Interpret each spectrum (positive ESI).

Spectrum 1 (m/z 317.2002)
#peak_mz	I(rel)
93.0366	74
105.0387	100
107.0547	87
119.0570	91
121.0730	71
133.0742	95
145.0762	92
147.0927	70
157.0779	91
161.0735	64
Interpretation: Fragments with one fitting formula: 145.0762 C9H9N2+. No confident formula. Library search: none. It comes off at 296 s.

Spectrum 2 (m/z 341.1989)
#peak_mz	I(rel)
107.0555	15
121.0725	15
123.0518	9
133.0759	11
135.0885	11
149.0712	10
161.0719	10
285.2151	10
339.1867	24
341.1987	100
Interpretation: Fragments with one fitting formula: 133.0759 C8H9N2+. No confident formula. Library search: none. It comes off at 298 s.

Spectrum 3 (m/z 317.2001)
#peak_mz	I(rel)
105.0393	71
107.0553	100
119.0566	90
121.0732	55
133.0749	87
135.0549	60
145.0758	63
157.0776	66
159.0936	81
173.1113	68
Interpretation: Fragments with one fitting formula: 145.0758 C9H9N2+. No confident formula. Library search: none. It comes off at 298 s.

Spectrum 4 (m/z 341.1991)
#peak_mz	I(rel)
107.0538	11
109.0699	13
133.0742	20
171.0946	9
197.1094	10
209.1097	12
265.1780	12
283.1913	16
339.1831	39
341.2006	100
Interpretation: No confident formula. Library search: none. It comes off at 299 s.

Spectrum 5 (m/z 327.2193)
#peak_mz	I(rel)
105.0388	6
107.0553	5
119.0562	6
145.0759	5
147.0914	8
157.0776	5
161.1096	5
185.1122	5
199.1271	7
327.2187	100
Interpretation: Fragments with one fitting formula: 147.0914 C9H11N2+, 145.0759 C9H9N2+. No confident formula. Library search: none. It comes off at 305 s.

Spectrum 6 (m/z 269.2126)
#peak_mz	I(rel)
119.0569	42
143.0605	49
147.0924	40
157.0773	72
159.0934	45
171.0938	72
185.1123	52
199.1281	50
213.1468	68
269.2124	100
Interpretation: No confident formula. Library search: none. It comes off at 306 s.

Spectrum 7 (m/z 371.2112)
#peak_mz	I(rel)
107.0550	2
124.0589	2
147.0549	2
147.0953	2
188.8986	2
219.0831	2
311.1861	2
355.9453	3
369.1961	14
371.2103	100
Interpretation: No confident formula. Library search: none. It comes off at 306 s.

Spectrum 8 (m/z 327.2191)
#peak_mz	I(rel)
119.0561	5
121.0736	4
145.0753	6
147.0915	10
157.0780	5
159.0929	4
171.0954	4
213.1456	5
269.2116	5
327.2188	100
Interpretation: Fragments with one fitting formula: 147.0915 C9H11N2+. No confident formula. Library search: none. It comes off at 307 s.

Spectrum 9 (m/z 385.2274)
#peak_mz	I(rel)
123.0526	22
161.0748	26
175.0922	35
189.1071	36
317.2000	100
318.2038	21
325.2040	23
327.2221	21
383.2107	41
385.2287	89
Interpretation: No confident formula. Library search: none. It comes off at 309 s.

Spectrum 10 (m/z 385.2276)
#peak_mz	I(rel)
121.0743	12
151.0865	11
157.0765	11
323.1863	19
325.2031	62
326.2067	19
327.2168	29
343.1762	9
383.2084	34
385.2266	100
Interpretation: Fragments with one fitting formula: 157.0765 C10H9N2+, 151.0865 C8H11N2O+. No confident formula. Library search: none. It comes off at 313 s.

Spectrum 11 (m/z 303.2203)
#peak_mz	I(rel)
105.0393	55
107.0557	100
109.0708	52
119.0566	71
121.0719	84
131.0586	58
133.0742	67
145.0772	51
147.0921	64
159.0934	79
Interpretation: Fragments with one fitting formula: 147.0921 C9H11N2+. No confident formula. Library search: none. It comes off at 315 s.

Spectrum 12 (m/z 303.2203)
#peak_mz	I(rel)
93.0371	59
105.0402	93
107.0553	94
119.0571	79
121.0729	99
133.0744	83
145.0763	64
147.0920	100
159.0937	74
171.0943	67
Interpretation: No confident formula. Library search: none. It comes off at 317 s.

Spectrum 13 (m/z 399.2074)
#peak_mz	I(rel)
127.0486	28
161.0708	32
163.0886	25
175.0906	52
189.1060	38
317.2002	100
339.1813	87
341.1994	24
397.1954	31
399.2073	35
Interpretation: No confident formula. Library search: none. It comes off at 319 s.

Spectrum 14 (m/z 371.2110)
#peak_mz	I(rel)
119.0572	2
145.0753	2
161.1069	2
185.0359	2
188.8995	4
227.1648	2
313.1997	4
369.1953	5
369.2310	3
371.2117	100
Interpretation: Fragments with one fitting formula: 161.1069 C10H13N2+. No confident formula. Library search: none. It comes off at 331 s.

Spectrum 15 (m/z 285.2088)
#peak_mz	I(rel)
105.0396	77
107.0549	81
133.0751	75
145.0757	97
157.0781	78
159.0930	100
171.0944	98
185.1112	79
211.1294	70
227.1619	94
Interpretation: Fragments with one fitting formula: 145.0757 C9H9N2+. No confident formula. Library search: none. It comes off at 333 s.

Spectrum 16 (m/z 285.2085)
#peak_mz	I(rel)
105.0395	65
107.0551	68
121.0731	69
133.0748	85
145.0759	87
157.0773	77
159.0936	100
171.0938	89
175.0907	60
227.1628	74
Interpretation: Fragments with one fitting formula: 145.0759 C9H9N2+. No confident formula. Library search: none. It comes off at 336 s.

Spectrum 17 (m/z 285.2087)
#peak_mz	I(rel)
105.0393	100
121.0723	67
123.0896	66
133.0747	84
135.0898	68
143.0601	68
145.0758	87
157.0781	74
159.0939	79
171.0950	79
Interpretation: Fragments with one fitting formula: 145.0758 C9H9N2+, 143.0601 C9H7N2+. No confident formula. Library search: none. It comes off at 338 s.

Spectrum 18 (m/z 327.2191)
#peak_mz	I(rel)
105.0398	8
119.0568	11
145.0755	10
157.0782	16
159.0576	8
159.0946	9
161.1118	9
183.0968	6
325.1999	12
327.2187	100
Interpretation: Ion formula probably C19H27N4O+. A better scan would help confirm this. It comes off at 338 s.

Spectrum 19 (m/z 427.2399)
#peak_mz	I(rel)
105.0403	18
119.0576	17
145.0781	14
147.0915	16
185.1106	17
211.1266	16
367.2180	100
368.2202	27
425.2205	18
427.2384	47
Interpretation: Neutral losses: C2H4O2 to 367.2180. Fragments with one fitting formula: 147.0915 C9H11N2+. No confident formula. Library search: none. It comes off at 338 s.

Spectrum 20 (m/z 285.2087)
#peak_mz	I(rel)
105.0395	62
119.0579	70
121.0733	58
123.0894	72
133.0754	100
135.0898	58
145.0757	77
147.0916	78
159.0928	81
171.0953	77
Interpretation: Fragments with one fitting formula: 147.0916 C9H11N2+, 145.0757 C9H9N2+. No confident formula. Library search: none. It comes off at 339 s.

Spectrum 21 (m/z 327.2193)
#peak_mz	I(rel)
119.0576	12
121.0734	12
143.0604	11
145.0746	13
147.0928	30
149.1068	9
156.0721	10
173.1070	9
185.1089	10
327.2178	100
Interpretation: Ion formula probably C19H27N4O+. A better scan would help confirm this. It comes off at 342 s.

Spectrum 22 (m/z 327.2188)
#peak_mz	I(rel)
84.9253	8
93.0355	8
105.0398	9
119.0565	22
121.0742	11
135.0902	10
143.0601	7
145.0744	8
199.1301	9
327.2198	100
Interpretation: Ion formula probably C19H27N4O+. A better scan would help confirm this. It comes off at 344 s.

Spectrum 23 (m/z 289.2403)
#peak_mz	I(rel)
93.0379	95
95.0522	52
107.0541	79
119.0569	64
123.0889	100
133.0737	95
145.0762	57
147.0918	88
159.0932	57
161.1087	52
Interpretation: Fragments with one fitting formula: 147.0918 C9H11N2+, 145.0762 C9H9N2+. No confident formula. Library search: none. It comes off at 346 s.

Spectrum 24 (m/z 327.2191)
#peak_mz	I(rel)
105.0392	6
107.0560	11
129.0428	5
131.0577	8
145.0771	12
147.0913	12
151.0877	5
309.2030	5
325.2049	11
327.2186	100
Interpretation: Ion formula probably C19H27N4O+. A better scan would help confirm this. It comes off at 348 s.

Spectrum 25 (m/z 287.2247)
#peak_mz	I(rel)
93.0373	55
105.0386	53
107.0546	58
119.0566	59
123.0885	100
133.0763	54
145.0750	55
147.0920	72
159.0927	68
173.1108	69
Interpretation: Fragments with one fitting formula: 147.0920 C9H11N2+, 133.0763 C8H9N2+. No confident formula. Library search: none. It comes off at 348 s.

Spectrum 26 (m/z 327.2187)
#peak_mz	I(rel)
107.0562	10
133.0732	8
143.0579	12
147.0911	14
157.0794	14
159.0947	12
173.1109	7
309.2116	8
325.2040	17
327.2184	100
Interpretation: Ion formula probably C19H27N4O+. A better scan would help confirm this. It comes off at 350 s.

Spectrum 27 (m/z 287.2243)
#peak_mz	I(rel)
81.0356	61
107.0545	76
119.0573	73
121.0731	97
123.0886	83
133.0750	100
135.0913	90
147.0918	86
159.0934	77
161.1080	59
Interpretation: Fragments with one fitting formula: 147.0918 C9H11N2+, 135.0913 C8H11N2+. No confident formula. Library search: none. It comes off at 350 s.

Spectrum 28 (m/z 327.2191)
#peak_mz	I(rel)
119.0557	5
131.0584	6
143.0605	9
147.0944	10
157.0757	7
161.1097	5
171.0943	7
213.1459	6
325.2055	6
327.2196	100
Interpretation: Fragments with one fitting formula: 157.0757 C10H9N2+, 143.0605 C9H7N2+. No confident formula. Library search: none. It comes off at 359 s.

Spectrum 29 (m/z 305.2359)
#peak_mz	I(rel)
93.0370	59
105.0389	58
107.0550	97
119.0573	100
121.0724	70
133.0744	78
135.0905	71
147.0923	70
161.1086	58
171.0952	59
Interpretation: No confident formula. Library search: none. It comes off at 361 s.

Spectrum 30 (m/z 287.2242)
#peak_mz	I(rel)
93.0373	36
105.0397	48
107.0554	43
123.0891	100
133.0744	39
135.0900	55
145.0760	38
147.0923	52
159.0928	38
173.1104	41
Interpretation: Fragments with one fitting formula: 145.0760 C9H9N2+. No confident formula. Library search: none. It comes off at 390 s.

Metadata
Mass spectrometer: maXis
Run type: standard
Material: cembrane diterpene reference compounds
Method: C18 reverse phase, ESI positive, maXis
Extract: dichloromethane-methanol (1:1)
Study: Sarcophyton coral samples from Palau
Keywords: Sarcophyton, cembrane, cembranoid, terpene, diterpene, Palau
